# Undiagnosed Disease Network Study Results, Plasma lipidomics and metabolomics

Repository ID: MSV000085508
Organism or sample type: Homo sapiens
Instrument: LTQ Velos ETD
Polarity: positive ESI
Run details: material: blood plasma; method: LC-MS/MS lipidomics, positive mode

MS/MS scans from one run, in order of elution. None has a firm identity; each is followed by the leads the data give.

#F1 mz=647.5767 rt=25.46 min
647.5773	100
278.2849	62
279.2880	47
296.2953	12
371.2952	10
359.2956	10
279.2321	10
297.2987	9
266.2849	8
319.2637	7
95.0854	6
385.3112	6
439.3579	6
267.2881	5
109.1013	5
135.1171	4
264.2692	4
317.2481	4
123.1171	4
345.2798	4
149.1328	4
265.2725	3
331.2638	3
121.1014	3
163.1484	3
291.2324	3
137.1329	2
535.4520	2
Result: Low-mass fragments fit 149.1328 C11H17+, 135.1171 C10H15+, 123.1171 C9H15+, 109.1013 C8H13+, 95.0854 C7H11+. No formula scored well. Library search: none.

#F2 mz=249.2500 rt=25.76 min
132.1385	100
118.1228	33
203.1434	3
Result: No formula scored well. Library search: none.

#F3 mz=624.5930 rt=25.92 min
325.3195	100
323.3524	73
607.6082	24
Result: Best ion formula, uncertain: C39H78NO4+. Some main peaks are unassigned, so the spectrum may be mixed.

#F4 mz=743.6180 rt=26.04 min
743.6170	100	precursor
439.3793	16	C27H51O4+
461.3611	11	C27H50NaO4+
493.4264	10	C31H57O4+
465.3952	9	C29H53O4+
549.4889	7	C35H65O4+
487.3770	7	C29H52NaO4+
515.4083	7	C31H56NaO4+
571.4713	5	C35H64NaO4+
521.4577	4	C33H61O4+
577.5200	4	C37H69O4+
543.4398	3	C33H60NaO4+
599.5020	3	C37H68NaO4+
467.4103	3	C29H55O4+
95.0855	3	C7H11+
109.1013	2	C8H13+
440.3832	2
155.1433	2	C10H19O+
495.4416	2	C31H59O4+
489.3935	2
265.2534	2	C18H33O+
237.0431	1
494.4284	1
462.3658	1
123.1171	1	C9H15+
127.1120	1	C8H15O+
466.3986	1
550.4922	1
Result: Best ion formula, uncertain: C45H84NaO6+.

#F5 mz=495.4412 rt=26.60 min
495.4413	100	precursor
95.0854	82	C7H11+
109.1013	54	C8H13+
123.1170	25	C9H15+
97.1011	20	C7H13+
439.2039	18
211.2059	16	C14H27O+
183.1746	16	C12H23O+
137.1328	15	C10H17+
155.1434	14	C10H19O+
111.1169	11	C8H15+
383.1414	9
239.2374	7	C16H31O+
165.1642	5	C12H21+
121.1014	5	C9H13+
96.0888	4
193.1962	4	C14H25+
151.1485	4	C11H19+
156.1466	4
135.1170	3
327.0780	3
Result: Best ion formula, uncertain: C31H59O4+.

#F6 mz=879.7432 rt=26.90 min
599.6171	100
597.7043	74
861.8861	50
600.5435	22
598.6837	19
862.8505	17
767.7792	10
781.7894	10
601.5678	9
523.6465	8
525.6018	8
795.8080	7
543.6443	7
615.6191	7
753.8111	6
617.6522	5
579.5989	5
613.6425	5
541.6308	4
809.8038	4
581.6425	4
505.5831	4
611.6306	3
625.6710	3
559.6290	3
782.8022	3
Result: Composition C57H99O6+; not identified further. A better scan would help confirm this.

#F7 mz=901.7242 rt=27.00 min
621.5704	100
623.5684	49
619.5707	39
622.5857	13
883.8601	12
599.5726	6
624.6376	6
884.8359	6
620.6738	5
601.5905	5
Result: Composition C57H98NaO6+; not identified further. A better scan would help confirm this.

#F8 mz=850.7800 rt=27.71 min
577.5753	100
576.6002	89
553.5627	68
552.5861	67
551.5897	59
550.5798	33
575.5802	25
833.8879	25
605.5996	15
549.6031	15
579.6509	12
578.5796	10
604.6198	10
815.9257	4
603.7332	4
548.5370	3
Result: Best ion formula, uncertain: C53H102NO6+. The selected precursor is its M+2 isotope peak.

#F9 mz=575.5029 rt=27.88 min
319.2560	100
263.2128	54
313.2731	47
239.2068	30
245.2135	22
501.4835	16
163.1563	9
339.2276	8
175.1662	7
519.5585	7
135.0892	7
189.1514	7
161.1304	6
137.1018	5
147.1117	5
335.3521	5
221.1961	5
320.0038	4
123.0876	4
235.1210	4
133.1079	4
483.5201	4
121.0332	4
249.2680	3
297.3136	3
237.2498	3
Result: Best ion formula, uncertain: C37H67O4+. A better scan would help confirm this.

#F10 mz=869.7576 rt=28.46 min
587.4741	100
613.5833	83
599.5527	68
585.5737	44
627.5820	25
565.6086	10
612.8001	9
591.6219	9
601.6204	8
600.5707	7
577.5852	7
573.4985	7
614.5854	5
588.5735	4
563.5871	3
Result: Composition C54H102NaO6+; not identified further. A better scan would help confirm this.

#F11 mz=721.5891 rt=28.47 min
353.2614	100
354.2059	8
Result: Best ion formula, uncertain: C49H78NaO2+. A better scan would help confirm this.

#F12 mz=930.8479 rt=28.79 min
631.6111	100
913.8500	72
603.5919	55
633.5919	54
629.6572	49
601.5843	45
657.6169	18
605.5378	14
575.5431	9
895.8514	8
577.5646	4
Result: Composition C59H112NO6+; not identified further.

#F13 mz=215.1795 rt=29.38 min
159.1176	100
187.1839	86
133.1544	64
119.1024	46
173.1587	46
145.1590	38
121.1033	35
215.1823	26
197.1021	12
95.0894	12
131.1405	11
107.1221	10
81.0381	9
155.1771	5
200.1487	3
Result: Losses from the precursor: CO to 187.1839, C4H8 to 159.1176. Low-mass fragments fit 159.1176 C12H15+. No formula scored well. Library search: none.

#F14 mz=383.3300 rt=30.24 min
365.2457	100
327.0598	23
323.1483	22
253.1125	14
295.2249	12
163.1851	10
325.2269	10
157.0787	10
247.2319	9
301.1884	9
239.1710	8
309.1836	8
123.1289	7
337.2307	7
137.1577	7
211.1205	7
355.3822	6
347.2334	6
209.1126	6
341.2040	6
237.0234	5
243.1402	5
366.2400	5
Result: Best ion formula, uncertain: C27H43O+. A better scan would help confirm this.

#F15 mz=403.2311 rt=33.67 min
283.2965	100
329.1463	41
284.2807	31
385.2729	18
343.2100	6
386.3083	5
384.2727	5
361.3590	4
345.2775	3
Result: Best ion formula, uncertain: C20H35O8+. A better scan would help confirm this. Some main peaks are unassigned, so the spectrum may be mixed.
